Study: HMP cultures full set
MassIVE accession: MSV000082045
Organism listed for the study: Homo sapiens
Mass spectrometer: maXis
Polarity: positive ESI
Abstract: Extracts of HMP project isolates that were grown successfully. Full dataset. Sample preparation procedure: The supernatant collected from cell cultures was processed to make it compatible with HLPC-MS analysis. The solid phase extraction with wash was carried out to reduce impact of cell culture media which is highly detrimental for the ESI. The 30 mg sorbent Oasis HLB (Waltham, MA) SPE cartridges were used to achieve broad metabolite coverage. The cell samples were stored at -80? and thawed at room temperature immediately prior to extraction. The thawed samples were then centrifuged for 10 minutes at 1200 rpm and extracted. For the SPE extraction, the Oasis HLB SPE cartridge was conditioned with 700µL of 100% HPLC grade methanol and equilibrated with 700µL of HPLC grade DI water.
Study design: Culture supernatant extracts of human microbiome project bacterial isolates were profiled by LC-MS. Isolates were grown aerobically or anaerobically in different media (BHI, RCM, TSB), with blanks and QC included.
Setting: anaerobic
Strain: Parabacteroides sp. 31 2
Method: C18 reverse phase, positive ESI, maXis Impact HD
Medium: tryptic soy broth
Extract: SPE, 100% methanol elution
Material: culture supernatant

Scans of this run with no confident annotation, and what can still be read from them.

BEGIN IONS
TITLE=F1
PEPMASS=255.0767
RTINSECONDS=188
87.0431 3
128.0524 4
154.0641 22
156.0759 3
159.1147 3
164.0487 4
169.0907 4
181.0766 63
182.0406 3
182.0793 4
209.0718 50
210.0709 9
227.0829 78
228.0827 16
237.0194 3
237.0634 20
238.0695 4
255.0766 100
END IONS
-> Mass differences fit CH2O2 to 209.0718, C2H2O3 to 181.0766. Ion C14H11N2O3+, likely [M+H]+ of C14H10N2O3; structure open. A better scan would help confirm this.
Chance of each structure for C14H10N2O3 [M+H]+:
O=C(O)c1cc2c([nH]c3ccccc32)c(C=CO)n1 (in silico), p=0.06
9H-Pyrido(3,4-b)indole-3-carboxylic acid, 1-acetyl-, CC(=O)c1nc(C(=O)O)cc2c1[nH]c1ccccc12, p=0.05
5-methyl-4-oxo-1H-1,10-phenanthroline-2-carboxylic acid, Cc1cc2cccnc2c2[nH]c(C(=O)O)cc(=O)c12, p=0.03
none of these, p=0.86

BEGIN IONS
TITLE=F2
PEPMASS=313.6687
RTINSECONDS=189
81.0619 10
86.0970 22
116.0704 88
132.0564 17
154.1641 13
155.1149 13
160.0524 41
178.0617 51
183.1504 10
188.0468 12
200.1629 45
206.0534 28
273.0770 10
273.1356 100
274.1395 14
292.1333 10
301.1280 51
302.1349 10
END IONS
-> Small ions: 86.0970 C5H12N+. Possible markers: 86.0970 (leucine or isoleucine immonium).

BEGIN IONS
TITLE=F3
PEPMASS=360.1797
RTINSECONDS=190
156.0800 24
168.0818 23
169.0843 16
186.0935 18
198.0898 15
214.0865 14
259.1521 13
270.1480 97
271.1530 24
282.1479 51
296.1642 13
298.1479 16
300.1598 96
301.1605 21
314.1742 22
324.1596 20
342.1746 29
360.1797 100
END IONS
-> Mass differences fit 2 H2O to 324.1596, CH2O2 to 314.1742, C2H4O2 to 300.1598, CH2O2 + H2O to 296.1642. Ion C20H26NO5+, likely [M+H]+ of C20H25NO5; structure open.

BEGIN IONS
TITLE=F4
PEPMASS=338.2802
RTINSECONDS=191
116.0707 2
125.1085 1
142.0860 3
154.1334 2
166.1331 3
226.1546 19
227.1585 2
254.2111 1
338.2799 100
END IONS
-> Best ion formula, uncertain: C19H36N3O2+.

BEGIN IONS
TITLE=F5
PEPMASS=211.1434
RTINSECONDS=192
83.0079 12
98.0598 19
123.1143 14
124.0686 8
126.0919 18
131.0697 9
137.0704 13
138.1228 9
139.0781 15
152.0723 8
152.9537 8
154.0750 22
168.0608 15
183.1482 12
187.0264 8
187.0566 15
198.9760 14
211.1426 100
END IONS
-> Mass differences fit CO to 183.1482. Ion C11H19N2O2+, likely [M+H]+ of C11H18N2O2; structure open.

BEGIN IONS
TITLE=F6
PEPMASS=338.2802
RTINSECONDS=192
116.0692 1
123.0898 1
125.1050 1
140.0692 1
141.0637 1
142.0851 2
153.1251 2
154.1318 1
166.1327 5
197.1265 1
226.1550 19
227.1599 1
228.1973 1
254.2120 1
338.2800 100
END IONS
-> Best ion formula, uncertain: C19H36N3O2+.

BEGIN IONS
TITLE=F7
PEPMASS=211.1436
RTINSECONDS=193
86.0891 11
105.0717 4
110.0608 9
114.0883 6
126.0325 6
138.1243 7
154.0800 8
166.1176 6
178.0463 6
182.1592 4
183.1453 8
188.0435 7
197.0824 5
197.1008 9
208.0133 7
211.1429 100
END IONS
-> Ion C11H19N2O2+, likely [M+H]+ of C11H18N2O2; structure open.

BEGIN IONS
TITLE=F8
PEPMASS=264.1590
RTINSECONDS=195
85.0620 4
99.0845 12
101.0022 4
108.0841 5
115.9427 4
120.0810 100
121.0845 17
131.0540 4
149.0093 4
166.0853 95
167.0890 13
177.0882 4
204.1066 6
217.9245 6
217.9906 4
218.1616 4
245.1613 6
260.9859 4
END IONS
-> Ion C15H22NO3+, likely [M+H]+ of C15H21NO3; structure open. Likely class: Carboxylic acids and derivatives. A better scan would help confirm this.
Chance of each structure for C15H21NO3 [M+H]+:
Phe-C6:0, CCCCCC(=O)NC(Cc1ccccc1)C(=O)O, p=0.19
2-(4-methylpentanoylamino)-3-phenylpropanoic acid, CC(C)CCC(=O)NC(Cc1ccccc1)C(=O)O, p=0.12
none of these, p=0.69

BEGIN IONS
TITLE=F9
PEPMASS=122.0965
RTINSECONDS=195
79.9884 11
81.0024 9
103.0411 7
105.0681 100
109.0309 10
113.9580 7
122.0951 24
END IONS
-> Ion formula C8H12N+; adduct and structure open. A better scan would help confirm this.

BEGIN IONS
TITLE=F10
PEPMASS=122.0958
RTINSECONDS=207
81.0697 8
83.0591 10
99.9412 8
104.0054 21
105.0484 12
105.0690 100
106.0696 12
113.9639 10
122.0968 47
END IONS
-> Mass differences fit NH3 to 105.0690. Best ion formula, uncertain: C8H12N+. A better scan would help confirm this.

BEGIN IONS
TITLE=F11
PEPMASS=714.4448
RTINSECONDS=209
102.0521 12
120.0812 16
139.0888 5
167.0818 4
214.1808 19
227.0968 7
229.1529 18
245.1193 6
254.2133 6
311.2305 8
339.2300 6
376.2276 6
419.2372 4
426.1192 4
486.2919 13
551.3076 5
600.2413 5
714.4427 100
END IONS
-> Small ions: 120.0812 C8H10N+. Possible markers: 120.0812 (phenylalanine immonium).

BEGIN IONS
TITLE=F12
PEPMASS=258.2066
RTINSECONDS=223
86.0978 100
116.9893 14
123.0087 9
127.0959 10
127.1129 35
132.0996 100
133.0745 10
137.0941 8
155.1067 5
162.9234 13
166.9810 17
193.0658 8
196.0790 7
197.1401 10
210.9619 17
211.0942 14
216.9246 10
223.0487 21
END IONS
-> Ion formula C14H28NO3+; adduct and structure open. A better scan would help confirm this. Some main peaks are unassigned, so the spectrum may be mixed.

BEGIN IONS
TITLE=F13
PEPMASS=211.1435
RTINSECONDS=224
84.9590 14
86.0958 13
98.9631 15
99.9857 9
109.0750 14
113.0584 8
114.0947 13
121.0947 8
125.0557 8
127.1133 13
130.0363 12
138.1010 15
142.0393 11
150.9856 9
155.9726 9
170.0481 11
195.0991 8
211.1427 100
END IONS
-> Ion formula C11H19N2O2+; adduct and structure open. A better scan would help confirm this.

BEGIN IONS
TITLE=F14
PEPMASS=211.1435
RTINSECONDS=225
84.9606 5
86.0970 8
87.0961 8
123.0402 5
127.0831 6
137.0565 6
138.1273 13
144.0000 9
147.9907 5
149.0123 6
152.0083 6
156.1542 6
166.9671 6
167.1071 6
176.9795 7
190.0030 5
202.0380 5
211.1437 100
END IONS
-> Ion C11H19N2O2+, likely [M+H]+ of C11H18N2O2; structure open.

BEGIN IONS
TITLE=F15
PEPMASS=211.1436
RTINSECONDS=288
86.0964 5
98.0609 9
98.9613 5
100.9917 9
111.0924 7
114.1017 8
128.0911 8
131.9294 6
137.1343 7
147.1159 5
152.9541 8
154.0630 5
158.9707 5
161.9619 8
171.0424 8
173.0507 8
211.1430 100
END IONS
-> Best ion formula, uncertain: C11H19N2O2+.
